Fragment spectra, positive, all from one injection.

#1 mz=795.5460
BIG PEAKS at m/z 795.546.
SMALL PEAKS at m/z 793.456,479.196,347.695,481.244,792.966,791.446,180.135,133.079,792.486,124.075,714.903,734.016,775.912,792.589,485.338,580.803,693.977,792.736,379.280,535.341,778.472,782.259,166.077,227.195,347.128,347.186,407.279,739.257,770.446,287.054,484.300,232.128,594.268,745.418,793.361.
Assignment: Best ion formula, uncertain: C39H80NaO14+. This ion alone may not settle the call. RT = 266 s

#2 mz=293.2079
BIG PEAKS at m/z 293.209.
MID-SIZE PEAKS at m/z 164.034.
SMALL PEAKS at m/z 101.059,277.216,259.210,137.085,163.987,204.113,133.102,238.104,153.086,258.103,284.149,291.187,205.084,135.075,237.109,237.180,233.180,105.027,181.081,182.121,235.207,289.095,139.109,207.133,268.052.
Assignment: The ion is C16H30NaO3+. This ion alone may not settle the call. RT = 267 s

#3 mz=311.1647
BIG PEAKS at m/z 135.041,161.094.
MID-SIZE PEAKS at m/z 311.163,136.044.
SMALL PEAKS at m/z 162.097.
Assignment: Best ion formula, uncertain: C20H23O3+. A better scan would help confirm this. Much of the strong signal is not assigned to this ion. RT = 270 s

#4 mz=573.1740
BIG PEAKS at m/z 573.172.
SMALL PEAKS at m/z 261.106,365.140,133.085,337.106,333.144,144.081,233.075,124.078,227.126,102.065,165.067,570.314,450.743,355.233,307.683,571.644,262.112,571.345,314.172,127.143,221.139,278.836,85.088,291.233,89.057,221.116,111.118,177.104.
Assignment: The ion is C30H30NaO10+. This ion alone may not settle the call. RT = 271 s

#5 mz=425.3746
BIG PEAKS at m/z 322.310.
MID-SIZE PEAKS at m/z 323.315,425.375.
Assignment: Tentatively CCCCCCCCC=CCCCCCCCC(=O)NCCC[N+](C)(C)CC(=O)[O-] or a related isomer (C25H48N2O3, [M+H]+). RT = 271 s.
Ranked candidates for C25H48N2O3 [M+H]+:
69% CCCCCCCCC=CCCCCCCCC(=O)NCCC[N+](C)(C)CC(=O)[O-]
31% something else
Peak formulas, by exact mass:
322.310: C21H40NO+
425.375: C25H49N2O3+ (precursor)

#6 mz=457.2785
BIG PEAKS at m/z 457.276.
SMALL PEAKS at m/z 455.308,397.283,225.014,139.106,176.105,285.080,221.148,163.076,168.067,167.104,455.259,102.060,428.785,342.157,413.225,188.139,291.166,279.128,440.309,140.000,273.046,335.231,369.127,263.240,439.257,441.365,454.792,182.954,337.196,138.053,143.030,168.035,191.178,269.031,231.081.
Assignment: Best ion formula, uncertain: C22H42NaO8+. This ion alone may not settle the call. RT = 271 s

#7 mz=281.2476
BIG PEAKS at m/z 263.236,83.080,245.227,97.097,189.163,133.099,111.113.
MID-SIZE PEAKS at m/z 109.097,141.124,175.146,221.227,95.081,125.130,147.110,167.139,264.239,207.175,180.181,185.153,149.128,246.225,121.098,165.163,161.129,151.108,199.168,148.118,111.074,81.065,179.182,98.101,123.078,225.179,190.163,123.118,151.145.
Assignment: The ion is C18H33O2+. A better scan would help confirm this. Much of the strong signal is not assigned to this ion. RT = 272 s

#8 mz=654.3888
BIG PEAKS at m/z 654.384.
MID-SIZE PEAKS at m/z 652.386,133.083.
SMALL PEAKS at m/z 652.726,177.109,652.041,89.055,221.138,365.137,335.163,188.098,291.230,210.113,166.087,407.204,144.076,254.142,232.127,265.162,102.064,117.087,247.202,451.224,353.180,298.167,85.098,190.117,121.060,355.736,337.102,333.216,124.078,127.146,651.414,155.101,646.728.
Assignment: Fragments with one fitting formula: 127.146 C9H19+, 102.064 C3H8N3O+. RT = 272 s

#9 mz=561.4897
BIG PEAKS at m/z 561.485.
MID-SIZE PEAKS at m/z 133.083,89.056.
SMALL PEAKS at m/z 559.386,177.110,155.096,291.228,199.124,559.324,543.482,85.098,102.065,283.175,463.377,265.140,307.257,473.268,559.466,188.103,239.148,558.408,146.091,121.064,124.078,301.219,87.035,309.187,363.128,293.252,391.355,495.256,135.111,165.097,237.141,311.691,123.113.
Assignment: Best ion formula, uncertain: C36H65O4+. A better scan would help confirm this. RT = 272 s

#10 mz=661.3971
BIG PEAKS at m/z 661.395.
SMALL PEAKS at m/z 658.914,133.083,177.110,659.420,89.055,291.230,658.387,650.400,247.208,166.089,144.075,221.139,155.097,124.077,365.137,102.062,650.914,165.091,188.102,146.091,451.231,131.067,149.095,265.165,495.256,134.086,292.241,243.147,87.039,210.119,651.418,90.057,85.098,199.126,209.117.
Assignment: Best ion formula, uncertain: C30H61O15+. RT = 278 s

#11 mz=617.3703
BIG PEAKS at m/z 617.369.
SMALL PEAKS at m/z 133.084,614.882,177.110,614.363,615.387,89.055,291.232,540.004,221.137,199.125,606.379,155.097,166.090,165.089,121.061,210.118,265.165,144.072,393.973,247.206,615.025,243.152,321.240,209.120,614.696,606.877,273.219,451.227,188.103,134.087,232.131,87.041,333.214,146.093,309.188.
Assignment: Best ion formula, uncertain: C28H57O14+. A better scan would help confirm this. RT = 279 s

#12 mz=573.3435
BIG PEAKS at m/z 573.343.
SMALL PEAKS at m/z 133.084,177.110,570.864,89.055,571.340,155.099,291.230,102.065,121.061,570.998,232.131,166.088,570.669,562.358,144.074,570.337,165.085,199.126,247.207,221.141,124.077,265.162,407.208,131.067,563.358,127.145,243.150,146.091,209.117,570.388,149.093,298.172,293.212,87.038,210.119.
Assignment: Fragments with one fitting formula: 144.074 C5H10N3O2+, 102.065 C3H8N3O+. RT = 280 s

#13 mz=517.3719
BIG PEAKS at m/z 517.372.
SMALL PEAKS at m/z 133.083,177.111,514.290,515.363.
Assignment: Best ion formula, uncertain: C26H54NaO8+. A better scan would help confirm this. RT = 284 s

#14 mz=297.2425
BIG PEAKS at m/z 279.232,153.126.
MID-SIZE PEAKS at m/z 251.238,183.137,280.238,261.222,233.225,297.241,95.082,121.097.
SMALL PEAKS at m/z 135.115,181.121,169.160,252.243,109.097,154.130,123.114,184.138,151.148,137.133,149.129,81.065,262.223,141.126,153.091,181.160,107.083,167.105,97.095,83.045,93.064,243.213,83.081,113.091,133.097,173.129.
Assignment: C18H33O3+; most likely C18H32O3 as [M+H]+. No structure assigned. RT = 284 s.
Peak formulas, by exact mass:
135.115: C10H15+
137.133: C10H17+
151.148: C11H19+
153.126: C10H17O+
181.121: C11H17O2+
183.137: C11H19O2+
233.225: C17H29+ (loss of CH2O2 + H2O)
279.232: C18H31O2+ (loss of H2O)
297.241: C18H33O3+ (precursor)

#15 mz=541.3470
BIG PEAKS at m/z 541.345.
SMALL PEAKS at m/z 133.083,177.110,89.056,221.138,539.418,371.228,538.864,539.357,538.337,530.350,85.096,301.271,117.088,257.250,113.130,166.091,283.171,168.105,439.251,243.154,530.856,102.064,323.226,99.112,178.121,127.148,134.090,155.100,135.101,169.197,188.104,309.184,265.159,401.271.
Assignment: Fragments with one fitting formula: 127.148 C9H19+, 113.130 C8H17+. RT = 285 s

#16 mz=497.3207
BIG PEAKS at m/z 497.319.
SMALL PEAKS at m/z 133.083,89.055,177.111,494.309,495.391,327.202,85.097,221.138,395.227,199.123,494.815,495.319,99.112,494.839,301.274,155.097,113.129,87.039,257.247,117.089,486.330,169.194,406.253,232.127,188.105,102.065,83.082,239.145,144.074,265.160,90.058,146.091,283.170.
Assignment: Precursor loses C3H9NO2 to 406.253. Fragments with one fitting formula: 169.194 C12H25+. RT = 286 s

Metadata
Organism: Homo sapiens
Instrument: maXis
Clinical group: healthy
Material: skin
Project: DrugMetabolism
MassIVE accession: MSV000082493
